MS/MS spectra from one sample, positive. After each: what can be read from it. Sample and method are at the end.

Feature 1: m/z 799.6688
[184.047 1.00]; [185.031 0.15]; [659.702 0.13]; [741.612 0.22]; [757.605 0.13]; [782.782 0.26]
Best ion formula, uncertain: C46H92N2O6P+. This scan alone may not settle the call. Observed at 3611 s.

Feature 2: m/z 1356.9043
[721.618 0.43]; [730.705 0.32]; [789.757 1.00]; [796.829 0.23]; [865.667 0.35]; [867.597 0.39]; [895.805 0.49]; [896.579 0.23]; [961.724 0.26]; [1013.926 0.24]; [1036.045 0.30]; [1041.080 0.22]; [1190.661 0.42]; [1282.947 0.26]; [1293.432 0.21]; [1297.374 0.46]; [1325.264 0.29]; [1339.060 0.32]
Best ion formula, uncertain: C68H130N3O23+. Another ion of the same compound would help confirm this. Much of the strong signal is not assigned to this ion. Observed at 3619 s.

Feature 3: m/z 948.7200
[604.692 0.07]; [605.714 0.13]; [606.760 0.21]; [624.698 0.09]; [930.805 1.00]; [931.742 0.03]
Best ion formula, uncertain: C52H100NO13+. The selected precursor is its M+2 isotope peak. Observed at 3593 s.

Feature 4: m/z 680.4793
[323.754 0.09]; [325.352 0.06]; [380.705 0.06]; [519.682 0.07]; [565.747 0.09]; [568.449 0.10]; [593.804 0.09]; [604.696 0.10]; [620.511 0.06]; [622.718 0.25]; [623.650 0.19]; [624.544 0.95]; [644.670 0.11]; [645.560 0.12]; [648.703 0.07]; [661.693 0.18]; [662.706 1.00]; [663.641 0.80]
Best ion formula, uncertain: C42H67NO4P+. Another ion of the same compound would help confirm this. Much of the strong signal is not assigned to this ion. Observed at 3615 s.

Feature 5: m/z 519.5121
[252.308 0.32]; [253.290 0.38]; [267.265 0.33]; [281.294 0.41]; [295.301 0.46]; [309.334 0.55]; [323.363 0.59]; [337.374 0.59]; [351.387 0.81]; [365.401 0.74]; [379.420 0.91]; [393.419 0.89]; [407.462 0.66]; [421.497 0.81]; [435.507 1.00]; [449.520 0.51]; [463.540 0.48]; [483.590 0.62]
Best ion formula, uncertain: C35H67O2+. This scan alone may not settle the call. Much of the strong signal is not assigned to this ion. Observed at 3601 s.

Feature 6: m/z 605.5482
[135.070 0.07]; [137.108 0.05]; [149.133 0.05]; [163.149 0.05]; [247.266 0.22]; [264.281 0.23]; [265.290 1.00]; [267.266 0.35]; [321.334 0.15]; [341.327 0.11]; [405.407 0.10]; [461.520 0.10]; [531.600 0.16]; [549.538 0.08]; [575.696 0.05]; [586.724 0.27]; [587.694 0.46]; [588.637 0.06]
Best ion formula, uncertain: C39H73O4+. Observed at 3576 s.

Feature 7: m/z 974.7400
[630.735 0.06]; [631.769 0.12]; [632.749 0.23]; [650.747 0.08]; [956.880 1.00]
Best ion formula, uncertain: C54H102NO13+. The selected precursor is its M+2 isotope peak. Observed at 3591 s.

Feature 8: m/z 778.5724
[184.096 0.05] = C9H14NO3+; [359.321 0.05]; [387.393 0.41]; [392.355 1.00]; [393.338 0.05]; [420.358 0.19] = C23H51NO3P+; [598.698 0.05]; [637.650 0.09]; [760.686 0.21]
Composition C45H81NO7P+; not identified further. Likely class: Glycerophospholipids. This scan alone may not settle the call. Confidence 0.98. Observed at 3575 s.

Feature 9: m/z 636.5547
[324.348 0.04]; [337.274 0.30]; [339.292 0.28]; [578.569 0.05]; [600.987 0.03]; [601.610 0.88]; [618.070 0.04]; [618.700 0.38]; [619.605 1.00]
Best ion formula, uncertain: C39H74NO5+. Much of the strong signal is not assigned to this ion. Observed at 3573 s.

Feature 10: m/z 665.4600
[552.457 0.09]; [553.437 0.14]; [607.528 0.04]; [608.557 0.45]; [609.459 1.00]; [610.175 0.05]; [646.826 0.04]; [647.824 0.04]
Best ion formula, uncertain: C42H64O4P+. The selected precursor is its M+2 isotope peak. Observed at 3617 s.

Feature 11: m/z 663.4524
[439.203 0.13] = C26H32O4P+; [495.265 1.00] = C30H40O4P+ (loss of C12H24); [551.328 0.81] = C34H48O4P+ (loss of C8H16); [607.390 0.29] = C38H56O4P+ (loss of C4H8); [663.452 0.05] = C42H64O4P+ (precursor)
Likely Tris(2,4-di-tert-butylphenyl)phosphate, CC(C)(C)c1ccc(OP(=O)(Oc2ccc(C(C)(C)C)cc2C(C)(C)C)Oc2ccc(C(C)(C)C)cc2C(C)(C)C)c(C(C)(C)C)c1 or a close isomer (C42H63O4P, [M+H]+). Likely class: Organic phosphoric acids and derivatives. Confidence 0.75. Observed at 3610 s.
Candidates for C42H63O4P [M+H]+, with the chance of each: Tris(2,4-di-tert-butylphenyl)phosphate, CC(C)(C)c1ccc(OP(=O)(Oc2ccc(C(C)(C)C)cc2C(C)(C)C)Oc2ccc(C(C)(C)C)cc2C(C)(C)C)c(C(C)(C)C)c1, p=0.40 | tris(3,5-ditert-butylphenyl) phosphate, CC(C)(C)c1cc(OP(=O)(Oc2cc(C(C)(C)C)cc(C(C)(C)C)c2)Oc2cc(C(C)(C)C)cc(C(C)(C)C)c2)cc(C(C)(C)C)c1, p=0.04 | something else, p=0.56

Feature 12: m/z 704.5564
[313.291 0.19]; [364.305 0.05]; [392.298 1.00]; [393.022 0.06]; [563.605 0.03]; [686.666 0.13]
Composition C39H79NO7P+; not identified further. This scan alone may not settle the call. Observed at 3608 s.

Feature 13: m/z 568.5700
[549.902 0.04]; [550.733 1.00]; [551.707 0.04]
Likely inorganic or metal-containing ion. Confidence 0.65. Observed at 3581 s.

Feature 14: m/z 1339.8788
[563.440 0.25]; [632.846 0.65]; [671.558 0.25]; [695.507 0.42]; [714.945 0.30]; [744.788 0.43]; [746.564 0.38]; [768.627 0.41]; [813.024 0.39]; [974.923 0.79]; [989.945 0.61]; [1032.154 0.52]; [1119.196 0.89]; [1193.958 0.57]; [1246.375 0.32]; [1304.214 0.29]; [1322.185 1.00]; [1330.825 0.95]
Best ion formula, uncertain: C68H127N2O23+. Another ion of the same compound would help confirm this. Much of the strong signal is not assigned to this ion. Observed at 3616 s.

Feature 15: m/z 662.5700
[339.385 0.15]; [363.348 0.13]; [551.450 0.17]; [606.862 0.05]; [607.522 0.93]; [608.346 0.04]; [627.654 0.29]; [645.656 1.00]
Best ion formula, uncertain: C41H76NO5+. This scan alone may not settle the call. Observed at 3617 s.

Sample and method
Organism: Homo sapiens
Acquired on: LTQ Orbitrap Velos
Method: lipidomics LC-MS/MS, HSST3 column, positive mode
Material: primary lung fibroblasts
Time: 48 h
Treatment: icMERS-CoV infection
Dataset: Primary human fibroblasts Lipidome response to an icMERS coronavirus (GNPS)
